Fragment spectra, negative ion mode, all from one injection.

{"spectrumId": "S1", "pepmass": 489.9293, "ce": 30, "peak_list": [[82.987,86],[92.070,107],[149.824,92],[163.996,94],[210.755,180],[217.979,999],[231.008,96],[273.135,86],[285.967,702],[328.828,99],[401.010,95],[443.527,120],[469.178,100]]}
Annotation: Likely inorganic or metal-containing ion. Confidence 0.65. RT 1501 s.

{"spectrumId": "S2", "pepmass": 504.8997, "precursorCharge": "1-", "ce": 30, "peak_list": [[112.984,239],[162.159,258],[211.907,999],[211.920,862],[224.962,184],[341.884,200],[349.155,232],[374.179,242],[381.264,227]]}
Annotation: Likely inorganic or metal-containing ion. Confidence 0.65. RT 1502 s.

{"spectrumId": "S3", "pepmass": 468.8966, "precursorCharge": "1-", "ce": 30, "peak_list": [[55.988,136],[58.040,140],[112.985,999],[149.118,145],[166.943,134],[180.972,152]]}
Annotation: Likely inorganic or metal-containing ion. Confidence 0.65. The spectrum may be mixed. RT 1503 s.

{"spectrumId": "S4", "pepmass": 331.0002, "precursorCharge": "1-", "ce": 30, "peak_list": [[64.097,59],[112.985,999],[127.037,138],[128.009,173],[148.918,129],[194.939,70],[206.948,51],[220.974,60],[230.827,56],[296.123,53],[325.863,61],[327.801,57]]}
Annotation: Likely inorganic or metal-containing ion. Confidence 0.65. RT 1504 s.

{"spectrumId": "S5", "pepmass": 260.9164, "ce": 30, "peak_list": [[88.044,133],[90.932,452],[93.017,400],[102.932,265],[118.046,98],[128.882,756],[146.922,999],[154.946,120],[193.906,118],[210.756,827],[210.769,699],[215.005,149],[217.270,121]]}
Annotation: Likely inorganic or metal-containing ion. Confidence 0.65. RT 1501 s.

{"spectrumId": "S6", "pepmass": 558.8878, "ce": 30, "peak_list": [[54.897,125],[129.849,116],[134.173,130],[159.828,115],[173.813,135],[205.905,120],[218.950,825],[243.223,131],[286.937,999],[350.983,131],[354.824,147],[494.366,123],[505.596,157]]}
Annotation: Likely inorganic or metal-containing ion. Confidence 0.65. RT 1503 s.

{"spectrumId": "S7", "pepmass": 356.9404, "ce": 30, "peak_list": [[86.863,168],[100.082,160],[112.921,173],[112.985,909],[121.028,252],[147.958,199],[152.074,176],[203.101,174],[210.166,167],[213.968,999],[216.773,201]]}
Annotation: Likely inorganic or metal-containing ion. Confidence 0.65. RT 1502 s.

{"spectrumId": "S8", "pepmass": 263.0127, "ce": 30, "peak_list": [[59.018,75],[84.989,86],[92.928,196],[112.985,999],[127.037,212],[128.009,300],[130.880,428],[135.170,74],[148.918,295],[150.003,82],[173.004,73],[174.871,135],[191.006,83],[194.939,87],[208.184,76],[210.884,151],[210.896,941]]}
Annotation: Likely inorganic or metal-containing ion. Confidence 0.65. RT 1503 s.

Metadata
Instrument: Thermo Q Exactive HF-X Orbitrap
Method: reversed phase C30, polarity switching
Run type: pooled QC
This injection: material: Blood (plasma); sec fraction: QC Pool; chromatography: Reversed phase; Thermo Accucore C30 (150 x 2.1 mm, 2.6 µm); sample source: Plasma VLDL Fraction
Study: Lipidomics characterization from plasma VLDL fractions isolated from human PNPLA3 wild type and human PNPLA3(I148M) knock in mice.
